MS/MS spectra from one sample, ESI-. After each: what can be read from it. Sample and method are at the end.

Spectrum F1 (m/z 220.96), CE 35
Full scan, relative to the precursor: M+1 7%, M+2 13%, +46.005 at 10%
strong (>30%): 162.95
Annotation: The ion is C8H5Cl2O3-. What was isolated is the M+2 isotope of that ion. Retention 1368 s.

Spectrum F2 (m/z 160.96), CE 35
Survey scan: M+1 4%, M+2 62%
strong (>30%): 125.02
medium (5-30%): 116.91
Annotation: The ion is C6H3Cl2O-. Possibly formed in the source. Retention 1370 s.

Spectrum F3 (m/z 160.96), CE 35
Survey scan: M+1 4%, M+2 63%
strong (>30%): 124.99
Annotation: Tentative composition C6H3Cl2O-. Possibly formed in the source. Retention 1372 s.

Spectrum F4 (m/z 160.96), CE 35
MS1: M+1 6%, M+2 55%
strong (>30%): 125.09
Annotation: The ion is C6H3Cl2O-. Possibly formed in the source. Retention 1374 s.

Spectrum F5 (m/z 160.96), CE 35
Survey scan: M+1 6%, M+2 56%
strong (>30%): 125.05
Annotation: Tentative composition C6H3Cl2O-. Possibly formed in the source. Retention 1376 s.

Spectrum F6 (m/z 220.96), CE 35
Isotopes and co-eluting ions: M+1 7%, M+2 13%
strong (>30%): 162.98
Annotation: Tentative composition C8H5Cl2O3-. What was isolated is the M+2 isotope of that ion. Retention 1377 s.

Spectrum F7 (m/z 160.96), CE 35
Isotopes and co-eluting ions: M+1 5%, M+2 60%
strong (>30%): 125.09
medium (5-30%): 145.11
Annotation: The ion is C6H3Cl2O-. Possibly formed in the source. Retention 1378 s.

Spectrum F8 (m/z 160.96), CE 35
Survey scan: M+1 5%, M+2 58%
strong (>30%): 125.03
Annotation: Tentative composition C6H3Cl2O-. Possibly formed in the source. Retention 1381 s.

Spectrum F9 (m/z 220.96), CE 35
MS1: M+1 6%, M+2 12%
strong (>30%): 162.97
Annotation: Tentatively 2,4-Dichlorophenoxyacetic acid, O=C(O)COc1ccc(Cl)cc1Cl (C8H6Cl2O3, [M-H]-). What was isolated is the M+2 isotope of that ion. Confidence 0.67. Retention 1382 s.

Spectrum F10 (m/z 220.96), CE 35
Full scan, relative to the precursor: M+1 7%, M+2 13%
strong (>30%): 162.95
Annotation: The ion is C8H5Cl2O3-. What was isolated is the M+2 isotope of that ion. Retention 1384 s.

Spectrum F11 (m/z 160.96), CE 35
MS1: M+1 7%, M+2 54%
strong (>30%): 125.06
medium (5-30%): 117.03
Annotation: The ion is C6H3Cl2O-. Possibly formed in the source. Retention 1385 s.

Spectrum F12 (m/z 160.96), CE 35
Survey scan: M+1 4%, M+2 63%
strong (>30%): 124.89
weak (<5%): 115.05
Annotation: Reads as inorganic or metal-containing ion. Confidence 0.65. Retention 1386 s.

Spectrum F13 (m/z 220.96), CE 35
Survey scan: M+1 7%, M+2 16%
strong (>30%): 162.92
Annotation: Tentative composition C8H5Cl2O3-. What was isolated is the M+2 isotope of that ion. Retention 1388 s.

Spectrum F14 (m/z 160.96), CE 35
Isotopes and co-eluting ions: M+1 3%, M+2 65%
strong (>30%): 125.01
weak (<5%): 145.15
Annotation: Tentative composition C6H3Cl2O-. Possibly formed in the source. Retention 1388 s.

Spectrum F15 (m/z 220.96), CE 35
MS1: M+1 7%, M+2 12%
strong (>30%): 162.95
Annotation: Tentative composition C8H5Cl2O3-. What was isolated is the M+2 isotope of that ion. Retention 1390 s.

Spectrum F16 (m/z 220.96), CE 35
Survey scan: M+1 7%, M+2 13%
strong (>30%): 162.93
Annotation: Tentative composition C8H5Cl2O3-. What was isolated is the M+2 isotope of that ion. Retention 1391 s.

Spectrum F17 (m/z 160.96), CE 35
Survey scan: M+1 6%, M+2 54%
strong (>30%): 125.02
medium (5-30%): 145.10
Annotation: The ion is C6H3Cl2O-. Possibly formed in the source. Retention 1392 s.

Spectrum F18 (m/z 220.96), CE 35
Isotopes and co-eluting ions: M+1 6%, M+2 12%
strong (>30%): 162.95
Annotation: Tentative composition C8H5Cl2O3-. What was isolated is the M+2 isotope of that ion. Retention 1395 s.

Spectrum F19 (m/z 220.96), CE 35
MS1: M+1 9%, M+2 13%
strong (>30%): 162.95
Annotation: Tentative composition C8H5Cl2O3-. What was isolated is the M+2 isotope of that ion. Retention 1397 s.

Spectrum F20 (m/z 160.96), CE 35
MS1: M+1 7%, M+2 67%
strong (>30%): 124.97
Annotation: Reads as inorganic or metal-containing ion. Confidence 0.65. Retention 1397 s.

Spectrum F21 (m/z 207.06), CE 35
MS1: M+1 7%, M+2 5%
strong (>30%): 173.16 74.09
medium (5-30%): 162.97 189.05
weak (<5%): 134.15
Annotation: Tentative composition C10H11N2OS-. Possibly formed in the source. Retention 1397 s.

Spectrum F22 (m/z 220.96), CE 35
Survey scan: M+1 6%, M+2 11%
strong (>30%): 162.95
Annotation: The ion is C8H5Cl2O3-. What was isolated is the M+2 isotope of that ion. Retention 1398 s.

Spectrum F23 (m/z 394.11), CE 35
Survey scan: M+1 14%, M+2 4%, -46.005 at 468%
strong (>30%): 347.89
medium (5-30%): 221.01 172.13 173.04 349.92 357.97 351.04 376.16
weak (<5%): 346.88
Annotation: Tentative composition C17H20N3O6S-. This ion alone may not settle the call. Retention 1399 s.

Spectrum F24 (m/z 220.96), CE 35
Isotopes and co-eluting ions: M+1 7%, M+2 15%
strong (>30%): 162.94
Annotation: Tentatively 2,4-Dichlorophenoxyacetic acid, O=C(O)COc1ccc(Cl)cc1Cl (C8H6Cl2O3, [M-H]-). What was isolated is the M+2 isotope of that ion. Confidence 0.58. Retention 1400 s.

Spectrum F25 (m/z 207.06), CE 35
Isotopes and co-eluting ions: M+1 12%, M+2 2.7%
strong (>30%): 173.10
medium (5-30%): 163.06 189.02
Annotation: Tentative composition C10H11N2OS-. Possibly formed in the source. Retention 1401 s.

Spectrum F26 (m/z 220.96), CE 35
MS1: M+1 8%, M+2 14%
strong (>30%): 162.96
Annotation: Tentative composition C8H5Cl2O3-. What was isolated is the M+2 isotope of that ion. Retention 1402 s.

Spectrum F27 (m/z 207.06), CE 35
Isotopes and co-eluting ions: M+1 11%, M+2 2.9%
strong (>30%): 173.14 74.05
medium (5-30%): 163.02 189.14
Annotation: Tentative composition C10H11N2OS-. Possibly formed in the source. Retention 1402 s.

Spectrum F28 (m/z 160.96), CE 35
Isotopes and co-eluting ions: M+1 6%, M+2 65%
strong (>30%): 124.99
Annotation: Tentative composition C6H3Cl2O-. Possibly formed in the source. Retention 1402 s.

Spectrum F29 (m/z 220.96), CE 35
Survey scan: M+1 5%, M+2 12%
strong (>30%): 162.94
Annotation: Tentatively 2,4-Dichlorophenoxyacetic acid, O=C(O)COc1ccc(Cl)cc1Cl (C8H6Cl2O3, [M-H]-). Likely class: Benzene and substituted derivatives. What was isolated is the M+2 isotope of that ion. Confidence 0.59. Retention 1404 s.

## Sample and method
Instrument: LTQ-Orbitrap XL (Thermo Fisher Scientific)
This injection: blank or medium control
Title: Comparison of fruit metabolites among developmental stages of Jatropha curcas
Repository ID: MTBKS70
